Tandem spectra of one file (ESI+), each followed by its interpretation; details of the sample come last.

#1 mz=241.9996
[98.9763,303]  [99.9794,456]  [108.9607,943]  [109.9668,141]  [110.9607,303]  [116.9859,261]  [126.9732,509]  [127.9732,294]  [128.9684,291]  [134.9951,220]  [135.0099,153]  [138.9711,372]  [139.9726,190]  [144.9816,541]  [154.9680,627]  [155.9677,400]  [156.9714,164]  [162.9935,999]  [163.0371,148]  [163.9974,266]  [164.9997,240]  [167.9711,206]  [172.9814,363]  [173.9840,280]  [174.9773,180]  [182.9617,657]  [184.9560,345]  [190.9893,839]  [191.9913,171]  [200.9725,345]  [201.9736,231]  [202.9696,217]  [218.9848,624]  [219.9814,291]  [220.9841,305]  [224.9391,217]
Likely inorganic or metal-containing ion. RT 14 s.

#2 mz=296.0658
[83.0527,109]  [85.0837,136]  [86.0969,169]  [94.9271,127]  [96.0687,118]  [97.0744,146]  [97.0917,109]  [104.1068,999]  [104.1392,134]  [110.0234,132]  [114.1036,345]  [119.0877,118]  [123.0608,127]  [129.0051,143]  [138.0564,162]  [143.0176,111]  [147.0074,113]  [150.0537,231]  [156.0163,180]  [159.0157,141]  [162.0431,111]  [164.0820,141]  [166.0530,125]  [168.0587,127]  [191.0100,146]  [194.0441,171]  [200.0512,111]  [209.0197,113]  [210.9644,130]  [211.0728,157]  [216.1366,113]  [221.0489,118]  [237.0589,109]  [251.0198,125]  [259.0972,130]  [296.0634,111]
Ion formula probably C8H20KNO6P+. A better scan would help confirm this. RT 17 s.

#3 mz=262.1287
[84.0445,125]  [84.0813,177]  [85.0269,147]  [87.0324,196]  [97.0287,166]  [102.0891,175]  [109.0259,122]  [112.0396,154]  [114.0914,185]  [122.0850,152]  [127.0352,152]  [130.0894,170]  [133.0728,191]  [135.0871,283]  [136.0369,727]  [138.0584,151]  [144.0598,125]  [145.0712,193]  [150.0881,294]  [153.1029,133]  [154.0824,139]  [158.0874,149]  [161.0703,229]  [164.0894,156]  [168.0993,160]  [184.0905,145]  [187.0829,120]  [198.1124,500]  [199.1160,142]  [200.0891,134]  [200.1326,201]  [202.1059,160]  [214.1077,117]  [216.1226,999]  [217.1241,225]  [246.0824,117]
Ion formula probably C11H20NO6+. Class: Carboxylic acids and derivatives. RT 24 s.
Peaks: 84.0445: C4H6NO+; 84.0813: C5H10N+; 97.0287: C5H5O2+; 112.0396: C5H6NO2+; 114.0914: C6H12NO+; 198.1124: C10H16NO3+ loss of CH2O2 + H2O; 202.1059: C9H16NO4+ loss of C2H4O2; 214.1077: C10H16NO4+ loss of CH4O2; 216.1226: C10H18NO4+ loss of CH2O2

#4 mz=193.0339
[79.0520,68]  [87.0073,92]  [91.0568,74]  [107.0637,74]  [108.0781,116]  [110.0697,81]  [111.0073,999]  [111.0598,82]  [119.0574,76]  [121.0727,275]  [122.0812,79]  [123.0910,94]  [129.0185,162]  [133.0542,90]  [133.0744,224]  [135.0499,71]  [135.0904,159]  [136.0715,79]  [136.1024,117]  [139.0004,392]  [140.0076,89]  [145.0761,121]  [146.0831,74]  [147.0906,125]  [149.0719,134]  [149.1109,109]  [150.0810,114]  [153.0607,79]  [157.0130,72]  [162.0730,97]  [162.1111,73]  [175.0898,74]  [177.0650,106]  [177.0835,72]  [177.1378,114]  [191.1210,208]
[M+H]+ of C6H8O7; best candidate, uncertain: Citric acid, O=C(O)CC(O)(CC(=O)O)C(=O)O. Much of the strong signal is not assigned to this ion. RT 26 s.

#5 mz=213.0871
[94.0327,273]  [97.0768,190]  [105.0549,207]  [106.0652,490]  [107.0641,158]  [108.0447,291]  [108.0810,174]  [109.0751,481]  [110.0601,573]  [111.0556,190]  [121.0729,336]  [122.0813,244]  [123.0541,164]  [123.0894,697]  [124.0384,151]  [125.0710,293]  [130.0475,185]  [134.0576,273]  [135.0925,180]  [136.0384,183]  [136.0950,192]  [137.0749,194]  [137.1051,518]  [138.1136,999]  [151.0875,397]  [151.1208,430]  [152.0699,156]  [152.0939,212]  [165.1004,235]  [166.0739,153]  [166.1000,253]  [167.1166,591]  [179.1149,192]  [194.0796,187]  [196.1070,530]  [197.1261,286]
Ion formula probably C9H13N2O4+. A better scan would help confirm this. RT 27 s.

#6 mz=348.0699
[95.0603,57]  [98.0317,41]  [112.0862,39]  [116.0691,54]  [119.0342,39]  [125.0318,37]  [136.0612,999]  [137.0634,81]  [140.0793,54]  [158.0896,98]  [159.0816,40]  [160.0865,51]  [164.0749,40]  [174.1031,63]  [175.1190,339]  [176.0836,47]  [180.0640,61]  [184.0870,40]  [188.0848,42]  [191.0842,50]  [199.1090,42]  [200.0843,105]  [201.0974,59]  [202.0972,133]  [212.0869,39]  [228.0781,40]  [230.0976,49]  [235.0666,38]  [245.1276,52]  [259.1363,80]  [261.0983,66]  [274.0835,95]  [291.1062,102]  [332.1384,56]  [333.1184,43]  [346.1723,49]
Likely adenosine 5'-monophosphate, Nc1ncnc2c1ncn2C1OC(COP(=O)(O)O)C(O)C1O or a close isomer (C10H14N5O7P, [M+H]+). A better scan would help confirm this. RT 27 s.
Candidates for C10H14N5O7P [M+H]+, with the chance of each: 40% adenosine 5'-monophosphate, Nc1ncnc2c1ncn2C1OC(COP(=O)(O)O)C(O)C1O; 12% 2'-Adenylic acid, Nc1ncnc2c1ncn2C1OC(CO)C(O)C1OP(=O)(O)O; 7% 3'-AMP, Nc1ncnc2c1ncn2C1OC(CO)C(OP(=O)(O)O)C1O; 5% 7-(5-O-phosphono-ribofuranosyl)-7H-purin-2-amine, N=c1nc2ncn(C3OC(COP(=O)(O)O)C(O)C3O)c2c[nH]1; 4% Nc1ncnc2c1ncn2C1(O)OCC(OCP(=O)(O)O)C1O; 32% none of these
Peaks: 95.0603: C5H7N2+; 160.0865: C9H10N3+; 174.1031: C10H12N3+; 199.1090: C9H15N2O3+; 201.0974: C7H13N4O3+

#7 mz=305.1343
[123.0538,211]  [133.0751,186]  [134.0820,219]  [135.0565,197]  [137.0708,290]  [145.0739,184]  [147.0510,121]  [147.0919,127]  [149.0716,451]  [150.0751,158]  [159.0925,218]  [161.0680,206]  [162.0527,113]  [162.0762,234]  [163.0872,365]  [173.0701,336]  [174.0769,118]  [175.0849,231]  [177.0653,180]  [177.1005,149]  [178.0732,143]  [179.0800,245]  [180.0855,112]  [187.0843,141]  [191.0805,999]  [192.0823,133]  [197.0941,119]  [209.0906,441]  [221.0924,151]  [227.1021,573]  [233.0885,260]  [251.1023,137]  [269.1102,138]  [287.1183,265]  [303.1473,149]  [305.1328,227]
Likely Deoxyfructosazine, OCC(O)C(O)Cc1cnc(C(O)C(O)C(O)CO)cn1 or a close isomer (C12H20N2O7, [M+H]+). Class: Diazines. RT 27 s.
Candidates for C12H20N2O7 [M+H]+, with the chance of each: 18% Deoxyfructosazine, OCC(O)C(O)Cc1cnc(C(O)C(O)C(O)CO)cn1; 12% OCC(O)C(O)Cc1cncc(C(O)C(O)C(O)CO)n1; 70% none of these
Peaks: 133.0751: C8H9N2+; 134.0820: C5H12NO3+; 137.0708: C7H9N2O+; 147.0919: C9H11N2+; 149.0716: C8H9N2O+; 159.0925: C10H11N2+; 162.0762: C6H12NO4+; 163.0872: C9H11N2O+; 173.0701: C10H9N2O+; 174.0769: C7H12NO4+; 177.0653: C9H9N2O2+; 178.0732: C9H10N2O2+•; 191.0805: C10H11N2O2+; 209.0906: C10H13N2O3+ loss of C2H8O4; 221.0924: C11H13N2O3+ loss of CH8O4; 227.1021: C10H15N2O4+ loss of C2H6O3; 251.1023: C12H15N2O4+ loss of 3 H2O; 305.1328: C12H21N2O7+ (precursor)

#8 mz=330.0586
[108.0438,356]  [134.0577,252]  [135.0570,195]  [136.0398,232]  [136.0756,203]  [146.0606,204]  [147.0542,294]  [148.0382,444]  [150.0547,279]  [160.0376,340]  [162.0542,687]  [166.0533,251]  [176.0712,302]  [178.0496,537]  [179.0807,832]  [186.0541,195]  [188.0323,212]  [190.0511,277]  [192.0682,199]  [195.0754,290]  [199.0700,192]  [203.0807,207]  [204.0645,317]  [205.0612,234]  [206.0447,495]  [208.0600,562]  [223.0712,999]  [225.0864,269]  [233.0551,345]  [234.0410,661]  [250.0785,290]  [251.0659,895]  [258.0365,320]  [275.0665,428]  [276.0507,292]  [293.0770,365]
Ion formula probably C11H17KNO8+. Another ion of the same compound would help confirm this. RT 28 s.

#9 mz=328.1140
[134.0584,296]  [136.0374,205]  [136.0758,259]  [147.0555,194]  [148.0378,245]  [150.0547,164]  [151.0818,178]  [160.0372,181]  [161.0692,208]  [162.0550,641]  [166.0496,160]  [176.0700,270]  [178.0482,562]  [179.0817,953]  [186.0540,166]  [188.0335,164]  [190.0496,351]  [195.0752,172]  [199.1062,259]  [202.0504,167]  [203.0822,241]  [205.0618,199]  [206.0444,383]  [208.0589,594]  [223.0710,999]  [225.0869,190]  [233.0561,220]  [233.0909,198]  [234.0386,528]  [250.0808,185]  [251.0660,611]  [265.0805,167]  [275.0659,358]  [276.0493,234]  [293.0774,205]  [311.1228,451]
Ion C13H18N3O7+, likely [M+H]+ of C13H17N3O7; structure open. RT 30 s.
Peaks: 136.0758: C8H10NO+; 147.0555: C8H7N2O+; 150.0547: C8H8NO2+; 162.0550: C9H8NO2+; 166.0496: C8H8NO3+; 176.0700: C10H10NO2+; 179.0817: C9H11N2O2+; 186.0540: C11H8NO2+; 188.0335: C10H6NO3+; 190.0496: C10H8NO3+; 195.0752: C9H11N2O3+; 199.1062: C9H15N2O3+; 202.0504: C11H8NO3+; 203.0822: C11H11N2O2+; 205.0618: C10H9N2O3+; 206.0444: C10H8NO4+; 208.0589: C10H10NO4+; 223.0710: C10H11N2O4+; 225.0869: C10H13N2O4+; 233.0561: C11H9N2O4+ loss of C2H9NO3; 233.0909: C12H13N2O3+ loss of CH5NO4; 234.0386: C11H8NO5+ loss of C2H10N2O2; 250.0808: C11H12N3O4+ loss of C2H6O3; 251.0660: C11H11N2O5+ loss of C2H7NO2; 265.0805: C12H13N2O5+ loss of CH5NO2; 275.0659: C13H11N2O5+ loss of 2 H2O + NH3; 293.0774: C13H13N2O6+ loss of H2O + NH3

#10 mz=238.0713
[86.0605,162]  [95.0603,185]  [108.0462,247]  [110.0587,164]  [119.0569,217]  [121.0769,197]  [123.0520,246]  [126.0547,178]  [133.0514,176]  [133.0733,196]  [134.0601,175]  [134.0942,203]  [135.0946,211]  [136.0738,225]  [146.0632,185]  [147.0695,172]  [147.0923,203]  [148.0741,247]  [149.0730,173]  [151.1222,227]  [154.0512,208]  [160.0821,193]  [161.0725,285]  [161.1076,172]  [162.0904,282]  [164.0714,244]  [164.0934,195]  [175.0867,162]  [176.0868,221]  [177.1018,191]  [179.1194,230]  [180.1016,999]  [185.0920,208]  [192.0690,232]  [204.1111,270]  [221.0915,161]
Ion formula probably C11H12NO5+. Much of the strong signal is not assigned to this ion. RT 30 s.

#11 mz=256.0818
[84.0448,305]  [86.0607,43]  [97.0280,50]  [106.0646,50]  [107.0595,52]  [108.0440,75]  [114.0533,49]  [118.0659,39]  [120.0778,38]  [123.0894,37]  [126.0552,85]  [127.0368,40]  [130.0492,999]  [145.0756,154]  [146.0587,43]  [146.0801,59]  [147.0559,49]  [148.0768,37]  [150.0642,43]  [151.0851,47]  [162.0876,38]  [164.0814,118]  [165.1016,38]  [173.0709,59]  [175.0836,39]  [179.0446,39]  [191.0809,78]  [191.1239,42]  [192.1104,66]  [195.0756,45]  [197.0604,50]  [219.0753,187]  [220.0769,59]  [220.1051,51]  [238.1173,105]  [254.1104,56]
Ion formula probably C11H14NO6+. Another ion of the same compound would help confirm this. RT 30 s.
Peaks: 84.0448: C4H6NO+; 86.0607: C4H8NO+; 97.0280: C5H5O2+; 106.0646: C7H8N+; 108.0440: C6H6NO+; 126.0552: C6H8NO2+; 130.0492: C5H8NO3+; 146.0587: C9H8NO+

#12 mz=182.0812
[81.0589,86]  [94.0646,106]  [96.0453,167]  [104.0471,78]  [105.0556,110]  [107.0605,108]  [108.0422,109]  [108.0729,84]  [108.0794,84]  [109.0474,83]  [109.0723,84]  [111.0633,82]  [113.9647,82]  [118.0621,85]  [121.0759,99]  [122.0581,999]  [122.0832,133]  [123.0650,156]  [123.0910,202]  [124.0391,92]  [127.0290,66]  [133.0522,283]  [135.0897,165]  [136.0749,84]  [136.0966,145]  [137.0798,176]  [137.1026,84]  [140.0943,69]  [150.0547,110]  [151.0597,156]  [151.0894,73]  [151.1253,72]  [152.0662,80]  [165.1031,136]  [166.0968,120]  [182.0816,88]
Ion formula C9H12NO3+; adduct and structure open. A better scan would help confirm this. Much of the strong signal is not assigned to this ion. RT 32 s.

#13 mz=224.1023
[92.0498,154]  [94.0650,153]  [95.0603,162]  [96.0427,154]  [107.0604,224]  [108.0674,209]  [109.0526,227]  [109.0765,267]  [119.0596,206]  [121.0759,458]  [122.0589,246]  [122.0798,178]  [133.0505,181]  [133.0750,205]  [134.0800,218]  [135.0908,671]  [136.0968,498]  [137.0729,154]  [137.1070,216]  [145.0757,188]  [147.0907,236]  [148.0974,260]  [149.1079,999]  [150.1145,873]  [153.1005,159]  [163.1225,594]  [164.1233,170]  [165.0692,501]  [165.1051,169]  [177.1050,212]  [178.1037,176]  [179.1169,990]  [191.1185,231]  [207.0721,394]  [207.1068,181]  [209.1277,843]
Ion C10H14N3O3+, likely [M+H]+ of C10H13N3O3; structure open. RT 32 s.

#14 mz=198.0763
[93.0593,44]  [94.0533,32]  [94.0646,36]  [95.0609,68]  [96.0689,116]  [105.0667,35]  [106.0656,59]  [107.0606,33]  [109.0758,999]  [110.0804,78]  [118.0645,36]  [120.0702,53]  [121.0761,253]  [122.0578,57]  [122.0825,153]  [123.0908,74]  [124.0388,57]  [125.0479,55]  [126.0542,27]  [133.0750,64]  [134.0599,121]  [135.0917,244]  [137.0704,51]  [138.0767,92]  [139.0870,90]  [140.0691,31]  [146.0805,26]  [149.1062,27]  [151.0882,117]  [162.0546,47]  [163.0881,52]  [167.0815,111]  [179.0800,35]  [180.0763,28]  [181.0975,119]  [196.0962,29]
Ion formula probably C9H12NO4+. A better scan would help confirm this. Much of the strong signal is not assigned to this ion. RT 35 s.

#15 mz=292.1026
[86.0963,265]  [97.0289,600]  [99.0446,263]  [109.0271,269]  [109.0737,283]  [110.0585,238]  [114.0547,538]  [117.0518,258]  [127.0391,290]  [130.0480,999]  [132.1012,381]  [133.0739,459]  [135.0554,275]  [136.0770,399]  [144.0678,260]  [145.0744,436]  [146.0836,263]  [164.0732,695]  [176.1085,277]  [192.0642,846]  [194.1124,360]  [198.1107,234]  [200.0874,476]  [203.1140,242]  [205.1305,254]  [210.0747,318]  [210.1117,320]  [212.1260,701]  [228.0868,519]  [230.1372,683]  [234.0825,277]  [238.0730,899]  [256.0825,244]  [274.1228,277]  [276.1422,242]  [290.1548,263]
Ion C11H18NO8+, likely [M+H]+ of C11H17NO8; structure open. RT 35 s.

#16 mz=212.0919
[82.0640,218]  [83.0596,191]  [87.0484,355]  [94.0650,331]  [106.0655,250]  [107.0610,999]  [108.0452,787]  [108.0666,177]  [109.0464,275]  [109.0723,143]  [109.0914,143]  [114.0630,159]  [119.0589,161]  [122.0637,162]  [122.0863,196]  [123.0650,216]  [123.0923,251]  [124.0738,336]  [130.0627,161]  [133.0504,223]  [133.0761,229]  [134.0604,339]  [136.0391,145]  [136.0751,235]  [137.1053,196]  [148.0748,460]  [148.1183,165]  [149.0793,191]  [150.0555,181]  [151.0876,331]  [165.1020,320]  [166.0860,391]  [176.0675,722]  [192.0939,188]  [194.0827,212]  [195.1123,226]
Ion formula probably C10H14NO4+. RT 36 s.

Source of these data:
Organism or sample type: Solanum tuberosum
Acquired on: maXis Impact
Strain: All Blue
Treatment: Chips
Material: potato tuber
Method: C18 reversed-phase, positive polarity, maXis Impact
Flesh color: Purple
Data set: Potato Metabolites - C18-LC-MS/MS - Positive Polarity
